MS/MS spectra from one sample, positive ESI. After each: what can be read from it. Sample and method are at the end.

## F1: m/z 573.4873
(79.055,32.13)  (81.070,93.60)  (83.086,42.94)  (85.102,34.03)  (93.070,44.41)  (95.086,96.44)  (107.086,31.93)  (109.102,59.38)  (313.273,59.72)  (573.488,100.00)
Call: Tentative composition C37H65O4+. Observed at 309 s.
Peak assignments: 79.055 = C6H7+ | 81.070 = C6H9+ | 83.086 = C6H11+ | 85.102 = C6H13+ | 93.070 = C7H9+ | 95.086 = C7H11+ | 107.086 = C8H11+ | 109.102 = C8H13+ | 313.273 = C19H37O3+ | 573.488 = precursor

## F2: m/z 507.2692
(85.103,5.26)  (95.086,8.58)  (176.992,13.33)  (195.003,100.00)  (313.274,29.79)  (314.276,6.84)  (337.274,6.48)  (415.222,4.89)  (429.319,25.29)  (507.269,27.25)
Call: Probably LPG 16:0, C22H45O9P, as [M+Na]+. (p = 0.89). Observed at 319 s.
Peak assignments: 95.086 = C7H11+ | 176.992 = C3H7NaO5P+ | 195.003 = C3H9NaO6P+ | 313.274 = C19H37O3+ | 337.274 = C21H37O3+ | 415.222 = C19H37NaO6P+ (loss of C3H8O3) | 507.269 = precursor

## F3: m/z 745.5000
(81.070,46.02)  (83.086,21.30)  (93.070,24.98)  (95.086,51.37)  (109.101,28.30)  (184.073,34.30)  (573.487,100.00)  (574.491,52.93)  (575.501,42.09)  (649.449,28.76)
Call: Formula candidates: C42H69N2O9+, score 0.15. Low-mass fragments fit 109.101 C8H13+, 95.086 C7H11+, 93.070 C7H9+, 83.086 C6H11+, 81.070 C6H9+. Observed at 324 s.

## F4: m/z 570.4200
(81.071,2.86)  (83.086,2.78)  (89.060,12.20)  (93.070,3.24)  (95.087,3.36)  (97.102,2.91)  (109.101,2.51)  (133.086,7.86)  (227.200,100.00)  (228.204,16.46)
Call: Likely CCCCCCCCCCCC(=O)OCCOCCOCCOCCOCCOCCOCCOCCO or a close isomer (C28H56O10, [M+NH4]+). Likely class: Fatty Acyls. (p = 0.75). Observed at 325 s.
Chance of each structure for C28H56O10 [M+NH4]+: CCCCCCCCCCCC(=O)OCCOCCOCCOCCOCCOCCOCCOCCO (75%) | other (25%)
Peak assignments: 89.060 = C4H9O2+ | 133.086 = C6H13O3+ | 227.200 = C14H27O2+

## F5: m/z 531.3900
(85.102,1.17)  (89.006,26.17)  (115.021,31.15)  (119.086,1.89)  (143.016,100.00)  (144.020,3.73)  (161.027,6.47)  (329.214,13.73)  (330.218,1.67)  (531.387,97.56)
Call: Tentative composition C27H56NaO8+. This ion alone may not settle the call. Much of the strong signal is not assigned to this ion. Observed at 340 s.

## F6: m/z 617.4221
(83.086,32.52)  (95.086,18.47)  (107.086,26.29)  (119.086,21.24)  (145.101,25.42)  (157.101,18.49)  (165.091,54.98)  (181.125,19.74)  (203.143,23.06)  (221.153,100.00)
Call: Tentative composition C40H57O5+. (p = 0.88). Observed at 343 s.
Peak assignments: 83.086 = C6H11+ | 95.086 = C7H11+ | 107.086 = C8H11+ | 119.086 = C9H11+ | 145.101 = C11H13+ | 157.101 = C12H13+ | 165.091 = C10H13O2+ | 203.143 = C14H19O+ | 221.153 = C14H21O2+

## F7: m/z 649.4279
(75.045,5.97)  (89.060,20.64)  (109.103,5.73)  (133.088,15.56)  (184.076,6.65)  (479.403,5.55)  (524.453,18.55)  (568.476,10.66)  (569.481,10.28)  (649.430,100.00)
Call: Low-mass fragments fit 89.060 C4H9O2+. Often a marker: 89.060 (polyethylene glycol unit); isomers are possible. Observed at 347 s.

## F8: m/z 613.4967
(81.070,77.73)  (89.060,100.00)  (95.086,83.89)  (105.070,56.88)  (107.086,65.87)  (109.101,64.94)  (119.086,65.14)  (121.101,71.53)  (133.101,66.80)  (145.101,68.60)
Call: Low-mass fragments fit 145.101 C11H13+, 133.101 C10H13+, 121.101 C9H13+, 119.086 C9H11+, 109.101 C8H13+, 107.086 C8H11+, 105.070 C8H9+, 95.086 C7H11+, 89.060 C4H9O2+, 81.070 C6H9+. Often a marker: 89.060 (polyethylene glycol unit); isomers are possible. Observed at 369 s.

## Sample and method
Species: Zea mays
Instrument: Q-Exactive
Health: infected
Method: Q-Exactive LC-MS/MS
Study: 3D-Maize I
